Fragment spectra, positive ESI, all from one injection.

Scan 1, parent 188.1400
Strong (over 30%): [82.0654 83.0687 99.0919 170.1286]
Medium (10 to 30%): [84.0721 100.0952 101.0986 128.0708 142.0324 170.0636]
Tentative composition C8H18N3O2+. Confidence 0.59. Eluted at 2.1 min.
Peak formulas, by exact mass: 82.0654 = C5H8N+; 99.0919 = C5H11N2+ loss of C3H7NO2; 128.0708 = C6H10NO2+ loss of C2H8N2; 170.1286 = C8H16N3O+ loss of H2O

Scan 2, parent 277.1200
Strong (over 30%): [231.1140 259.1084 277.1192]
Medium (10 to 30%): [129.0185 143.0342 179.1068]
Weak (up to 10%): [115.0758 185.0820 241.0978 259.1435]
Losses from the precursor: H2O to 259.1084, 2 H2O to 241.0978, CH2O2 to 231.1140. Low-mass fragments fit 143.0342 C6H7O4+, 129.0185 C5H5O4+, 115.0758 C6H11O2+. Tentative formulas, best first: C11H18FN2O5+, score 0.20. Eluted at 2.7 min.

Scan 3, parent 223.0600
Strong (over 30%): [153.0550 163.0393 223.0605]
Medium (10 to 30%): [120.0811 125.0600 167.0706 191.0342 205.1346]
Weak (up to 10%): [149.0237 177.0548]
Losses from the precursor: CH4O to 191.0342, CH2O2 to 177.0548, C2H4O2 to 163.0393. Low-mass fragments fit 153.0550 C8H9O3+, 125.0600 C7H9O2+. Eluted at 2.5 min.

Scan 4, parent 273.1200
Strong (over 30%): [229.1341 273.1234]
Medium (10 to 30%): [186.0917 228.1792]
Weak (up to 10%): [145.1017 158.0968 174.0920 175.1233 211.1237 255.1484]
Low-mass fragments fit 158.0968 C11H12N+. Eluted at 2.5 min.

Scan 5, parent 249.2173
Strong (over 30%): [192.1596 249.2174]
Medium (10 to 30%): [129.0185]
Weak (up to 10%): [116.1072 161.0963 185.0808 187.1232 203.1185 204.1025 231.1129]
Low-mass fragments fit 116.1072 C6H14NO+. Eluted at 1.6 min.

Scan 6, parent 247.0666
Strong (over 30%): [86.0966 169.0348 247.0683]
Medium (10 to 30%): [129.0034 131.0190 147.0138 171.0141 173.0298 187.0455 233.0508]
Losses from the precursor: C2H4O2 to 187.0455. Eluted at 0.9 min.

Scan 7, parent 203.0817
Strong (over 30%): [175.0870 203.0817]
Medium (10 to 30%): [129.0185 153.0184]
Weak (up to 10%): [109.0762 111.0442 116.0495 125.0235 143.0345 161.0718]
Tentative composition C11H11N2O2+. The call may need more than this one scan. Confidence 0.84. Eluted at 2.8 min.
Candidates for C11H10N2O2 [M+H]+, with the chance of each: 2-(4-methylquinazolin-2-yl)acetic acid, Cc1nc(CC(=O)O)nc2ccccc12 0.17; other 0.83
Peak formulas, by exact mass: 161.0718 = C9H9N2O+ loss of C2H2O; 175.0870 = C10H11N2O+ loss of CO; 203.0817 = C11H11N2O2+ (precursor)

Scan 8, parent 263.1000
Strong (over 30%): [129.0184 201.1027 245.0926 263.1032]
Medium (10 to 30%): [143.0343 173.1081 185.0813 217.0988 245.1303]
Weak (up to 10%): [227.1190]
Low-mass fragments fit 143.0343 C6H7O4+, 129.0184 C5H5O4+. Eluted at 2.2 min.

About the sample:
Source given for the study: environmental samples
Acquired on: Q Exactive
Preparation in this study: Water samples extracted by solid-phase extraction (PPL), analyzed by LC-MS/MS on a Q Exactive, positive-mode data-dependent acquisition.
Extract: solid-phase extraction (PPL)
Setting: coral reef, Moorea
Material: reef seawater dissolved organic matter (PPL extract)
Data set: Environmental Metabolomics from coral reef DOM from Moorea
